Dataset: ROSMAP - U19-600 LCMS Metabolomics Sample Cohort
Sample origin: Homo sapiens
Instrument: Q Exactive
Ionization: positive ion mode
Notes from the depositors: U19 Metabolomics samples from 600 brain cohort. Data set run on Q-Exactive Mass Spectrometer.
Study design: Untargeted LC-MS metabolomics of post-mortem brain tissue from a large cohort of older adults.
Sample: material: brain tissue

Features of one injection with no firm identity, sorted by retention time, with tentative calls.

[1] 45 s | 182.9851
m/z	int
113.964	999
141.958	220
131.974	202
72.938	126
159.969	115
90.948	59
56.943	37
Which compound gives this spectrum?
Reads as inorganic or metal-containing ion.

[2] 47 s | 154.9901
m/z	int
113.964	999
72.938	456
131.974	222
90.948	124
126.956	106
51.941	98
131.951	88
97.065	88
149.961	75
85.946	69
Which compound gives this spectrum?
Reads as inorganic or metal-containing ion.

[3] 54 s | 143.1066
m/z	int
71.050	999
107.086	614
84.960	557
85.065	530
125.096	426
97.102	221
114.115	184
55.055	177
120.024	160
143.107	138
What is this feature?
Ion C8H15O2+, likely [M+H]+ of C8H14O2; structure open.
Annotated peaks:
- 143.107 = C8H15O2+ (precursor)
- 125.096 = C8H13O+ (loss of H2O)
- 107.086 = C8H11+ (loss of 2 H2O)
- 97.102 = C7H13+ (loss of CH2O2)
- 85.065 = C5H9O+ (loss of C3H6O)
- 71.050 = C4H7O+ (loss of C4H8O)
- 55.055 = C4H7+ (loss of C4H8O2)

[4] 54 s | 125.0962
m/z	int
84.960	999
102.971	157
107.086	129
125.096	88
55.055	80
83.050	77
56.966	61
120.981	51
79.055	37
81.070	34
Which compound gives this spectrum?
Ion C8H13O+, likely [M+H]+ of C8H12O; structure open. Much of the strong signal is not assigned to this ion.

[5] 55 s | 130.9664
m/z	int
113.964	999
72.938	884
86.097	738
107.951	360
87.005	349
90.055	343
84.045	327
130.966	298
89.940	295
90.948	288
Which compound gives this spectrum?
Likely iron adduct ion: FeC2H5NO2+.

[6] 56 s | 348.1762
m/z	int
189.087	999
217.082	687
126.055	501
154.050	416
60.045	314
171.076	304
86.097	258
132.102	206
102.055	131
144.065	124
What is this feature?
[M+H]+ of C14H25N3O7; a weak lead is Ser-Glu-Ile, CCC(C)C(NC(=O)C(CCC(=O)O)NC(=O)C(N)CO)C(=O)O or something close to it. Likely class: Carboxylic acids and derivatives.
Annotated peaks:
- 217.082 = C8H13N2O5+
- 189.087 = C7H13N2O4+
- 171.076 = C7H11N2O3+
- 154.050 = C7H8NO3+
- 144.065 = C6H10NO3+
- 132.102 = C6H14NO2+
- 126.055 = C6H8NO2+
- 102.055 = C4H8NO2+
- 86.097 = C5H12N+
- 60.045 = C2H6NO+
Structure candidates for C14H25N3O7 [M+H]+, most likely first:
- 24% Ser-Glu-Leu, CC(C)CC(NC(=O)C(CCC(=O)O)NC(=O)C(N)CO)C(=O)O
- 7% Ser-Glu-Ile, CCC(C)C(NC(=O)C(CCC(=O)O)NC(=O)C(N)CO)C(=O)O
- 69% other

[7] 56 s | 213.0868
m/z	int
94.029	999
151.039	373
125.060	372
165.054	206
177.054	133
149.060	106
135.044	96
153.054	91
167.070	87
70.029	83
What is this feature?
Ion C9H13N2O4+, likely [M+H]+ of C9H12N2O4; structure open.
Annotated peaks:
- 153.054 = C8H9O3+ (loss of CH4N2O)
- 151.039 = C8H7O3+ (loss of CH6N2O)
- 135.044 = C8H7O2+ (loss of CH6N2O2)
- 125.060 = C7H9O2+ (loss of C2H4N2O2)
- 94.029 = C5H4NO+
- 70.029 = C3H4NO+

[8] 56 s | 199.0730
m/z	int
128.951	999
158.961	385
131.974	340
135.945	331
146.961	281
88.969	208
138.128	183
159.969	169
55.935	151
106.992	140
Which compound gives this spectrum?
Likely calcium adduct ion: CaC5H16N2O2Na+.

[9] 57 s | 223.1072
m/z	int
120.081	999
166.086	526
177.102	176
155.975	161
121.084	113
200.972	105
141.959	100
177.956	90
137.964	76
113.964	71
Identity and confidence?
Likely Glycyl-phenylalanine, NCC(=O)NC(Cc1ccccc1)C(=O)O or a close isomer (C11H14N2O3, [M+H]+). Likely class: Carboxylic acids and derivatives.
Annotated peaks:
- 177.102 = C10H13N2O+ (loss of CH2O2)
- 166.086 = C9H12NO2+ (loss of C2H3NO)
- 120.081 = C8H10N+
Structure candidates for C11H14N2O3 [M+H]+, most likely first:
- 88% Glycyl-phenylalanine, NCC(=O)NC(Cc1ccccc1)C(=O)O
- 12% other

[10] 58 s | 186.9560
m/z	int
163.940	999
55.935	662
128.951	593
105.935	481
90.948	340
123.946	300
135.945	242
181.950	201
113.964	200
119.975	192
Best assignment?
Reads as inorganic or metal-containing ion.

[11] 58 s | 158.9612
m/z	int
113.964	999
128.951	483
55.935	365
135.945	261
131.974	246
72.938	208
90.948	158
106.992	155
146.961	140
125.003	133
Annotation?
Reads as inorganic or metal-containing ion.

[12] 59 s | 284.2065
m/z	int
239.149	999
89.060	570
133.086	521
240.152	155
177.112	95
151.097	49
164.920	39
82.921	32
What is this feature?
[M+NH4]+ of C12H26O6; best candidate, uncertain: 3,6,9,12,15-Pentaoxaheptadecan-1-ol, CCOCCOCCOCCOCCOCCO. Likely class: Organooxygen compounds.
Annotated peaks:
- 239.149 = C10H23O6+ (loss of C2H7N)
- 151.097 = C6H15O4+
- 133.086 = C6H13O3+
- 89.060 = C4H9O2+
Structure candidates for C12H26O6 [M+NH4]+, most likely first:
- 54% 3,6,9,12,15-Pentaoxaheptadecan-1-ol, CCOCCOCCOCCOCCOCCO
- 46% other

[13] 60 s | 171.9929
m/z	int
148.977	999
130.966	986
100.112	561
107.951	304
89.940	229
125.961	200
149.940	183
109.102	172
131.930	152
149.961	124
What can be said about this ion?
Reads as inorganic or metal-containing ion.

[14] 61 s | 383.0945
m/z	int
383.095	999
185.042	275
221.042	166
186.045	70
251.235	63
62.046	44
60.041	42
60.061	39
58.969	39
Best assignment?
Ion C15H20NaO10+, likely [M+Na]+ of C15H20O10; structure open.
Annotated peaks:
- 383.095 = C15H20NaO10+ (precursor)
- 221.042 = C9H10NaO5+
- 185.042 = C6H10NaO5+
Structure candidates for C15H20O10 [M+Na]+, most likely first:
- 9% Benzoic acid + 1O, 2MeO, O-Hex, COc1cc(C(=O)OC2OC(CO)C(O)C(O)C2O)cc(OC)c1O
- 6% COc1cc(C(=O)OC2OC(CO)C(O)C(O)C2O)cc(O)c1OC
- 5% Glucosyringic acid, COc1cc(C(=O)O)cc(OC)c1OC1OC(CO)C(O)C(O)C1O
- 80% other

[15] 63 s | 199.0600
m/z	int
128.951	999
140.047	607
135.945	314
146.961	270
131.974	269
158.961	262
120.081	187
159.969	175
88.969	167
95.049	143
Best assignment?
Low-mass fragments fit 120.081 C8H10N+, 95.049 C6H7O+. Often a marker: 120.081 (phenylalanine immonium); isomers are possible. No confident formula. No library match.
